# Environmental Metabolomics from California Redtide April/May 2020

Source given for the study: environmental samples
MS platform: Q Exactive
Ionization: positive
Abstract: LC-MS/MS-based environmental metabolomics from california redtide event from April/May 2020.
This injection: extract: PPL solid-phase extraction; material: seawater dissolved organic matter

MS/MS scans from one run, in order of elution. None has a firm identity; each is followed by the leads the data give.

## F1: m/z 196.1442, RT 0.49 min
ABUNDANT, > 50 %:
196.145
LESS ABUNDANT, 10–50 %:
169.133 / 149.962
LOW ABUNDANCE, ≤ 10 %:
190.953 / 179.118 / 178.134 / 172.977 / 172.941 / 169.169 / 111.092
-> Tentative composition C10H18N3O+. Confidence 0.63.
Peaks:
- 196.145: precursor
- 179.118: C10H15N2O+ (loss of NH3)
- 178.134: C10H16N3+ (loss of H2O)
- 169.133: C9H17N2O+ (loss of HCN)
- 111.092: C6H11N2+ (loss of C4H7NO)

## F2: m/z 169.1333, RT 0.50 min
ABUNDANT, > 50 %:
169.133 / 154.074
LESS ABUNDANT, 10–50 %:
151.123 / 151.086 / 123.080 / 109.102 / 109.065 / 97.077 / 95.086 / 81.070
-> Likely formula C9H16N2O ([M+H]+, ion C9H17N2O+). Confidence 0.82.
Chance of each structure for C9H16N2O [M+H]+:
- 3,9-diazaspiro[5.5]undecan-4-one, O=C1CC2(CCNCC2)CCN1 (4%)
- 10-methyl-3,10-diazabicyclo[4.3.1]decan-4-one, CN1C2CCCC1CC(=O)NC2 (4%)
- 1,9-diazaspiro[5.5]undecan-2-one, O=C1CCCC2(CCNCC2)N1 (3%)
- not listed (89%)
Peaks:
- 169.133: precursor
- 151.123: C9H15N2+ (loss of H2O)
- 123.080: C8H11O+ (loss of CH6N2)
- 109.102: C8H13+ (loss of CH4N2O)
- 109.065: C7H9O+ (loss of C2H8N2)
- 97.077: C5H9N2+ (loss of C4H8O)
- 95.086: C7H11+ (loss of C2H6N2O)
- 81.070: C6H9+ (loss of C3H8N2O)

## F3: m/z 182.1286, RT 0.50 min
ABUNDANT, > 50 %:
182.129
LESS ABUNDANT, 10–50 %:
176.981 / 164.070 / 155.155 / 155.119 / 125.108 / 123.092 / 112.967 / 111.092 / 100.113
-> Likely formula C9H15N3O ([M+H]+, ion C9H16N3O+). Confidence 0.78.
Peaks:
- 182.129: precursor
- 155.119: C8H15N2O+ (loss of HCN)
- 125.108: C7H13N2+ (loss of C2H3NO)
- 123.092: C7H11N2+ (loss of C2H5NO)
- 111.092: C6H11N2+ (loss of C3H5NO)
- 100.113: C6H14N+ (loss of C3H2N2O)

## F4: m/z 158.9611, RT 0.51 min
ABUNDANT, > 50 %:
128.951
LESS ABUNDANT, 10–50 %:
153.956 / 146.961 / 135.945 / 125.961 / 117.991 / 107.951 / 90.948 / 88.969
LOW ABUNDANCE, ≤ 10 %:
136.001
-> Likely inorganic or metal-containing ion. Confidence 0.80.

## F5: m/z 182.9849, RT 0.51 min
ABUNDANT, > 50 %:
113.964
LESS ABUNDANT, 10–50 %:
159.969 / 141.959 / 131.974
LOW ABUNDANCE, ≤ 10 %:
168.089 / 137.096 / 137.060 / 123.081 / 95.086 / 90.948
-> Likely inorganic or metal-containing ion. A better scan would help confirm this. Confidence 0.78.

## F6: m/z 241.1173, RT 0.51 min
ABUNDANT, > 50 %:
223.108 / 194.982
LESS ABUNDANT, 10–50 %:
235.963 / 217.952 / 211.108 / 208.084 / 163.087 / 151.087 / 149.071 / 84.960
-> Likely formula C11H16N2O4 ([M+H]+, ion C11H17N2O4+). A better scan would help confirm this. Confidence 0.81.
Peaks:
- 223.108: C11H15N2O3+ (loss of H2O)
- 211.108: C10H15N2O3+ (loss of CH2O)
- 208.084: C10H12N2O3+•
- 163.087: C9H11N2O+ (loss of C2H6O3)
- 151.087: C8H11N2O+ (loss of C3H6O3)
- 149.071: C8H9N2O+ (loss of C3H8O3)

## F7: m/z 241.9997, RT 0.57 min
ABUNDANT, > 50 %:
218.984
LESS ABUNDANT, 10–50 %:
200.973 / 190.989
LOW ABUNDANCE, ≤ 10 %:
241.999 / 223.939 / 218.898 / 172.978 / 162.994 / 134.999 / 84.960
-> Likely inorganic or metal-containing ion. Confidence 0.80.

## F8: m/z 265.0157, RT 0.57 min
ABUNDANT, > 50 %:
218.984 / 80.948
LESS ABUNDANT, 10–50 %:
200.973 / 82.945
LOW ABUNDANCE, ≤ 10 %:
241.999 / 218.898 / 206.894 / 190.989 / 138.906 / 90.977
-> Likely inorganic or metal-containing ion. Confidence 0.80.

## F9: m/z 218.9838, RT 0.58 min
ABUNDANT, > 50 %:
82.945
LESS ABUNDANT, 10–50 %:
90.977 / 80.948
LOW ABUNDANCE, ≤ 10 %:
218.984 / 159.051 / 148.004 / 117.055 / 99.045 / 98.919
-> Likely inorganic or metal-containing ion. A better scan would help confirm this. Confidence 0.78.

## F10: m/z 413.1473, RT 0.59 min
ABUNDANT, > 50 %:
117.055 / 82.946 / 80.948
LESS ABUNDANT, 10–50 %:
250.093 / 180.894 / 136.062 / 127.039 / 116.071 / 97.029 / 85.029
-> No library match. No formula scored well. By mass alone: 136.062 C5H6N5+, 127.039 C6H7O3+, 117.055 C5H9O3+, 116.071 C5H10NO2+, 97.029 C5H5O2+, 85.029 C4H5O2+. Possible markers: 136.062 (protonated adenine).

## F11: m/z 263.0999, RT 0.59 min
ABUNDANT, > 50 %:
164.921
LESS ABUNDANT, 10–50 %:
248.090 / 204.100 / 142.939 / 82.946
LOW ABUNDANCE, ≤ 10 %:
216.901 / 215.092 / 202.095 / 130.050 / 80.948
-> The ion is C11H16N2NaO4+. Another ion of the same compound would help confirm this.

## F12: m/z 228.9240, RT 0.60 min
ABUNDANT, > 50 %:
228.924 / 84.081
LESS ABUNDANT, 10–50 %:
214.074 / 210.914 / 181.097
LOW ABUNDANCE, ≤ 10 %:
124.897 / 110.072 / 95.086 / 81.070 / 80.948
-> Likely inorganic or metal-containing ion. A better scan would help confirm this. Confidence 0.78.

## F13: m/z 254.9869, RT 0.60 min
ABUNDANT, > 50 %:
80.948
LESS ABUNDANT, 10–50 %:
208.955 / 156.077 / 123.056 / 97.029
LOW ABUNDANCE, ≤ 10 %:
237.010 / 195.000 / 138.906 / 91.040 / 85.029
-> Likely inorganic or metal-containing ion. A better scan would help confirm this. Confidence 0.78.

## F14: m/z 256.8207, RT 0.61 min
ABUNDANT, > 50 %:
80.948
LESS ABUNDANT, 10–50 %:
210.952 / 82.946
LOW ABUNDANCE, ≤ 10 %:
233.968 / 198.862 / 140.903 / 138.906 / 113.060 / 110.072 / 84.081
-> Likely inorganic or metal-containing ion. Confidence 0.80.

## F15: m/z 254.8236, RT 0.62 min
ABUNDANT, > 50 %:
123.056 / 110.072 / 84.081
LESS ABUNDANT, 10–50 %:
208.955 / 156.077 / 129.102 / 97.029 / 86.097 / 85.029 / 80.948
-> Likely inorganic or metal-containing ion. A better scan would help confirm this. Confidence 0.78.

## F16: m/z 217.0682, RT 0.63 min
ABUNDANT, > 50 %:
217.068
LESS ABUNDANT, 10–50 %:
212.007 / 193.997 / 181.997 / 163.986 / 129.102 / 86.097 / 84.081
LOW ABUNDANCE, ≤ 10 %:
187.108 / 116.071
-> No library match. No formula scored well.

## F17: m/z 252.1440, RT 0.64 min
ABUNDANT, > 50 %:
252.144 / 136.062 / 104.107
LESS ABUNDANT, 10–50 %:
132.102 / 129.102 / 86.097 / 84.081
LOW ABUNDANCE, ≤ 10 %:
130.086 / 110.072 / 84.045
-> Likely formula C10H22NO6 ([M]+, ion C10H22NO6+). A better scan would help confirm this. Confidence 0.74.
Chance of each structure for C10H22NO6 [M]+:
- C[N+](C)(C)CCOC(=O)C(O)C(O)C(O)CO (in silico) (14%)
- not listed (86%)
Peaks:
- 252.144: precursor
- 132.102: C6H14NO2+
- 130.086: C6H12NO2+
- 104.107: C5H14NO+
- 86.097: C5H12N+
- 84.081: C5H10N+
- 84.045: C4H6NO+

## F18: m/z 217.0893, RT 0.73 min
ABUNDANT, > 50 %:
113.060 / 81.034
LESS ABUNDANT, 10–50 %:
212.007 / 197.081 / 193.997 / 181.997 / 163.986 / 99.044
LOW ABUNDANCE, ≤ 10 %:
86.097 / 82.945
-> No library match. No formula scored well. By mass alone: 113.060 C6H9O2+, 99.044 C5H7O2+.

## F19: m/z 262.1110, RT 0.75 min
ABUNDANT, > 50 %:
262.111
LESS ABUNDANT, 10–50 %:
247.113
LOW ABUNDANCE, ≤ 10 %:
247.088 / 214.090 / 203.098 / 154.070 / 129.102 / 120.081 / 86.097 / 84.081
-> Tentative composition C10H17N2O6+. What was isolated is the M+1 isotope of that ion.

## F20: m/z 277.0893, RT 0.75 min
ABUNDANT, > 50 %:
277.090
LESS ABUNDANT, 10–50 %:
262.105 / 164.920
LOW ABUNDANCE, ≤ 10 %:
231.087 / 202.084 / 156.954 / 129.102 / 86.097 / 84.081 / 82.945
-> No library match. No formula scored well. By mass alone: 129.102 C6H13N2O+.

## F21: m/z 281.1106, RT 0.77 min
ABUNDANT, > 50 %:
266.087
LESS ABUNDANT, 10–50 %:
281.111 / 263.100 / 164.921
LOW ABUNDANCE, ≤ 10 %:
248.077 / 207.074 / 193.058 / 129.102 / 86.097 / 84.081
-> Tentative composition C11H18N2NaO5+. Confidence 0.53.
Chance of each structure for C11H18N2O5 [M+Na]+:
- COC1=C(N)CC(O)(CO)CC1=NC=C(O)CO (in silico) (16%)
- not listed (84%)
Peaks:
- 281.111: precursor
- 266.087: C10H15N2NaO5+•
- 263.100: C11H16N2NaO4+ (loss of H2O)

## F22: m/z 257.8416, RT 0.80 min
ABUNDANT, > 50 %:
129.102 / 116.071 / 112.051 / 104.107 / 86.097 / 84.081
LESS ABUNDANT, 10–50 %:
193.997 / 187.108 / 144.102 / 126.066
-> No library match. No formula scored well.

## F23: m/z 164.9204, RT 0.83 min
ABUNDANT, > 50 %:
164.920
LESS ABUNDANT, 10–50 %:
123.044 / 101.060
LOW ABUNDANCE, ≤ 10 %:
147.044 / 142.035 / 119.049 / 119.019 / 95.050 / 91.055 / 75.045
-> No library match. No formula scored well.

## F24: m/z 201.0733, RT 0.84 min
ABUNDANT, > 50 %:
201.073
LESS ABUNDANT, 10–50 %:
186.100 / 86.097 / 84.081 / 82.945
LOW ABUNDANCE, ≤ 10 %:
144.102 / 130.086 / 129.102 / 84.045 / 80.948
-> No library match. No formula scored well.

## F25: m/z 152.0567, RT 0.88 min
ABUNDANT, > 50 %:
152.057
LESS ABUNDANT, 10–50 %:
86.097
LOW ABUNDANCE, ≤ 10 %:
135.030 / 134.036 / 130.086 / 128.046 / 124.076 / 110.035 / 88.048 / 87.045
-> The ion is C5H6N5O+.

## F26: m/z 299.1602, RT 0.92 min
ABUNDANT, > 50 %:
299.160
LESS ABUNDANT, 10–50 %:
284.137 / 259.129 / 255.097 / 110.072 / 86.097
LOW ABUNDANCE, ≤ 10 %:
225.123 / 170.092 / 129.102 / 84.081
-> Tentative composition C14H23N2O5+. Another ion of the same compound would help confirm this. Confidence 0.65.
Peaks:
- 299.160: precursor
- 284.137: C13H20N2O5+•
- 259.129: C11H19N2O5+ (loss of C3H4)
- 255.097: C11H15N2O5+ (loss of C3H8)
- 225.123: C11H17N2O3+ (loss of C3H6O2)
- 129.102: C6H13N2O+
- 86.097: C5H12N+
- 84.081: C5H10N+

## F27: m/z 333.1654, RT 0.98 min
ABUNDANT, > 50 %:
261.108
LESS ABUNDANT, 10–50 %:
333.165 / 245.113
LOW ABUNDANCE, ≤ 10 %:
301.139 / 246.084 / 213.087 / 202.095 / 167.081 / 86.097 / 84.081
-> Tentative composition C14H25N2O7+. Another ion of the same compound would help confirm this. Confidence 0.81.
Peaks:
- 333.165: precursor
- 301.139: C13H21N2O6+ (loss of CH4O)
- 261.108: C10H17N2O6+ (loss of C4H8O)
- 245.113: C10H17N2O5+ (loss of C4H8O2)
- 213.087: C9H13N2O4+

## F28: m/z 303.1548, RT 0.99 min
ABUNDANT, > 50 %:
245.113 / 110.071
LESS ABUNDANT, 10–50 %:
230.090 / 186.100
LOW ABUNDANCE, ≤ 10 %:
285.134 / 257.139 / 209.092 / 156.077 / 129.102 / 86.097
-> Tentative composition C13H23N2O6+. Confidence 0.60.
Chance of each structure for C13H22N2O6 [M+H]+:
- Palythinol, COC1=C(NCC(=O)O)CC(O)(CO)CC1=NC(C)CO (45%)
- not listed (55%)
Peaks:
- 245.113: C10H17N2O5+ (loss of C3H6O)
- 230.090: C9H14N2O5+•
- 209.092: C10H13N2O3+ (loss of C3H10O3)

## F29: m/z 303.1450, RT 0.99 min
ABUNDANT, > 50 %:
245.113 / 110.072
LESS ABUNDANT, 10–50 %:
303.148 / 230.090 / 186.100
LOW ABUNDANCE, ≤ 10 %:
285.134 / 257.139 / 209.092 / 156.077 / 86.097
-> Likely formula C15H18N4O3 ([M+H]+, ion C15H19N4O3+). Much of the strong signal is not assigned to this ion.

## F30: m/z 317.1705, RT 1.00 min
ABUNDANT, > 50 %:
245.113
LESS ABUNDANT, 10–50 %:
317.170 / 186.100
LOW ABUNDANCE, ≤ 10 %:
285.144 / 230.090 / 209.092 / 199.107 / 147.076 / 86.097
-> Likely formula C14H24N2O6 ([M+H]+, ion C14H25N2O6+). Confidence 0.73.
Peaks:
- 317.170: precursor
- 245.113: C10H17N2O5+ (loss of C4H8O)
